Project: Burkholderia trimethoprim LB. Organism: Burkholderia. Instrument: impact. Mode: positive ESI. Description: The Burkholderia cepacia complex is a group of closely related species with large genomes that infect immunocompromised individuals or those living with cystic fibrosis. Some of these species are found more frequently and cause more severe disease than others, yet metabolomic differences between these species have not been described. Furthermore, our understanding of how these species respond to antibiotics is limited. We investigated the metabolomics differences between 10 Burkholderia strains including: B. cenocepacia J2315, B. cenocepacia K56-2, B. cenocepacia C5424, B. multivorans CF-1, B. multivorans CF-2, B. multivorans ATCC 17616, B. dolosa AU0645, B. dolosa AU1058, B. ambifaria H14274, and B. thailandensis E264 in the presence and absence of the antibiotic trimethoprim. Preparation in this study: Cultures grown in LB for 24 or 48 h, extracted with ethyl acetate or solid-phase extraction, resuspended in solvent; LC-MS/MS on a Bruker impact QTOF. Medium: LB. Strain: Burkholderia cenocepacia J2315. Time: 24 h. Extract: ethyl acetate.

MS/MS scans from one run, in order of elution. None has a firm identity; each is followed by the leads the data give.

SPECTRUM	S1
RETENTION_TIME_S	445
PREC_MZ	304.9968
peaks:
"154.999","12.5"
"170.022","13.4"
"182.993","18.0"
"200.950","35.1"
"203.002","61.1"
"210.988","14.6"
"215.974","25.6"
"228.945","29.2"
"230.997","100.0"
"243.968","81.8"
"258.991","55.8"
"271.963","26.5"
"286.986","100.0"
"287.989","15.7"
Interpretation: Mass differences fit H2O to 286.986, CH2O2 to 258.991, C2H2O3 to 230.997. Peaks explained: 286.986 C11H11O3S3+, 258.991 C10H11O2S3+, 230.997 C9H11OS3+, 203.002 C8H11S3+. Ion formula probably C11H13O4S3+. Confidence 0.59.
Chance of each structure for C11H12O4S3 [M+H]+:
  CSC1=C(CC(=O)O)C(=O)C(SC)=C(SC)C1=O (in silico) 0.12
  not listed 0.88

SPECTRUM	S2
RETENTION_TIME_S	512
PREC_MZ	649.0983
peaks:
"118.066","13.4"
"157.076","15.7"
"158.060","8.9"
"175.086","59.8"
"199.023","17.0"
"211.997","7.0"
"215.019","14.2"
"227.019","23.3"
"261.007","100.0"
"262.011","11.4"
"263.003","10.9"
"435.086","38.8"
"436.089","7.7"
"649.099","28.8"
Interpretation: Fragments with one fitting formula: 157.076 C10H9N2+, 118.066 C8H8N+.

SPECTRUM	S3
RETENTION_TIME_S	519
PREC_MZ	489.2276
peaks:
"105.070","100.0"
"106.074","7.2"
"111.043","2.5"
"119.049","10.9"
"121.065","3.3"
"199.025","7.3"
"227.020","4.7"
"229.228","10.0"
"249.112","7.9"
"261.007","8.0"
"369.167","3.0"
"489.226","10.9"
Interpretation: Fragments with one fitting formula: 105.070 C8H9+.

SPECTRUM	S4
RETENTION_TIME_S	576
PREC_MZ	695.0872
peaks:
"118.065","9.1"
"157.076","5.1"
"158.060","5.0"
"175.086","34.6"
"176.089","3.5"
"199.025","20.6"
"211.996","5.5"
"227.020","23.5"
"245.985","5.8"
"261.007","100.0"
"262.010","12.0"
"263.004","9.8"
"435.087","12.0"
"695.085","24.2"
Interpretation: Fragments with one fitting formula: 157.076 C10H9N2+, 118.065 C8H8N+.

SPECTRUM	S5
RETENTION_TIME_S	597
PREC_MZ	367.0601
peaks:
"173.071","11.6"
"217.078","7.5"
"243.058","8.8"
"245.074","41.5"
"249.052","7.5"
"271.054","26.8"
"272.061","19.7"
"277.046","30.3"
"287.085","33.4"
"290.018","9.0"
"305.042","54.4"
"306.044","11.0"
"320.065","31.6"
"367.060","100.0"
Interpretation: Assigned ions: 305.042 C14H13N2O2S2+, 287.085 C15H15N2O2S+, 245.074 C13H13N2OS+. Ion C16H19N2O2S3+, likely [M+H]+ of C16H18N2O2S3; structure open. Confidence 0.76.

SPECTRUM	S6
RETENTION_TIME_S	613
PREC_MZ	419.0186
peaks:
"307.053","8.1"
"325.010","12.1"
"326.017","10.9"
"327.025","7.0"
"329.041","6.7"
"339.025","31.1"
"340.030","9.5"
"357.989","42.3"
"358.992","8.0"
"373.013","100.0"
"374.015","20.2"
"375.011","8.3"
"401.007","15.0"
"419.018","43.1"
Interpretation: Mass differences fit H2O to 401.007, CH2O2 to 373.013.

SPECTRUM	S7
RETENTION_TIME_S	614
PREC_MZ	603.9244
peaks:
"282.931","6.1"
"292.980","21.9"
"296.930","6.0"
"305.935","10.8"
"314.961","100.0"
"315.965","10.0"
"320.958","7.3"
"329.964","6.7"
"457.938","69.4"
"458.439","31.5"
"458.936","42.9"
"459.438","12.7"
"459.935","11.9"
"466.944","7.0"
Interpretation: Likely inorganic or metal-containing ion. Confidence 0.80.

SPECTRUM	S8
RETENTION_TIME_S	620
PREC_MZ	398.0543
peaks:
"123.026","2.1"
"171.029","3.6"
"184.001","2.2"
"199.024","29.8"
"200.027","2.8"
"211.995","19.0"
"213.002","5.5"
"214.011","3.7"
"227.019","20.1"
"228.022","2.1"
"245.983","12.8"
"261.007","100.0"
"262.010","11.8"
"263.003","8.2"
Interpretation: Tentative formulas, best first: C15H16F3KN3O2S+ 0.51; C16H16NO9S+ 0.18. If right, neutral C15H16F3N3O2S, [M+K]+. If C15H16F3KN3O2S+: main product ions: 261.007 C8H9F3KN2S+, 227.019 C8H7F3KN2+.

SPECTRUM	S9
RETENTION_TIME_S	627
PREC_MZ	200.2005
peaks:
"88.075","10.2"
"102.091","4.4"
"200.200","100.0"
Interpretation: Main product ions: 102.091 C5H12NO+, 88.075 C4H10NO+. Tentatively Dodecanamide, CCCCCCCCCCCC(N)=O or a related isomer (C12H25NO, [M+H]+). Confidence 0.60.
Chance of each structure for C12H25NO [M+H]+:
  Dodecanamide, CCCCCCCCCCCC(N)=O 0.60
  not listed 0.40

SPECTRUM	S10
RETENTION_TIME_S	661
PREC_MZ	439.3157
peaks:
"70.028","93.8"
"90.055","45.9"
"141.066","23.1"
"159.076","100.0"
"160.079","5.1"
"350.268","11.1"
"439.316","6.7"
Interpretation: Peaks explained: 159.076 C6H11N2O3+, 90.055 C3H8NO2+, 70.028 C3H4NO+. Ion formula probably C24H43N2O5+. Confidence 0.60.

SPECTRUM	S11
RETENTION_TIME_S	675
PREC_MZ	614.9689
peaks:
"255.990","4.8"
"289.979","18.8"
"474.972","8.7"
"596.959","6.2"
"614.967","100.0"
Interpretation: Likely inorganic or metal-containing ion. Confidence 0.80.

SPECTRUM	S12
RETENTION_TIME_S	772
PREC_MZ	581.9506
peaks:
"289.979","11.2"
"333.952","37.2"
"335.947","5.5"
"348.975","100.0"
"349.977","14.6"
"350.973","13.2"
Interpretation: Likely inorganic or metal-containing ion. Confidence 0.80.

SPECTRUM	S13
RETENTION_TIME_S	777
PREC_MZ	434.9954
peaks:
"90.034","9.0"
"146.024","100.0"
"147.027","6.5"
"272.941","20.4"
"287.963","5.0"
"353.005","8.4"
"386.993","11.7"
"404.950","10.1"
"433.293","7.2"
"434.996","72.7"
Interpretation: Mass differences fit CH4S to 386.993. Fragments with one fitting formula: 90.034 C6H4N+.

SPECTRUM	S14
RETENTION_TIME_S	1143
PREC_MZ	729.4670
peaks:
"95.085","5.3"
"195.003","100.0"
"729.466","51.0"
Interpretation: Fragment formulas: 195.003 C3H9NaO6P+, 95.085 C7H11+. Ion C37H71NaO10P+, likely [M+Na]+ of C37H71O10P; structure open. Class: Glycerophospholipids. Confidence 1.00.

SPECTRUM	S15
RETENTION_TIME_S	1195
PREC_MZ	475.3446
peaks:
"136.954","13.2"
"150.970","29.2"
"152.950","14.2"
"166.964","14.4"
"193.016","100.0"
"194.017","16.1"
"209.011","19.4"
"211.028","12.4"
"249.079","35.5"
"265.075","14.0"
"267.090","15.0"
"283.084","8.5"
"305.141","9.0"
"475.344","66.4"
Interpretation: Tentative formulas, best first: C26H51O5S+ 0.18.
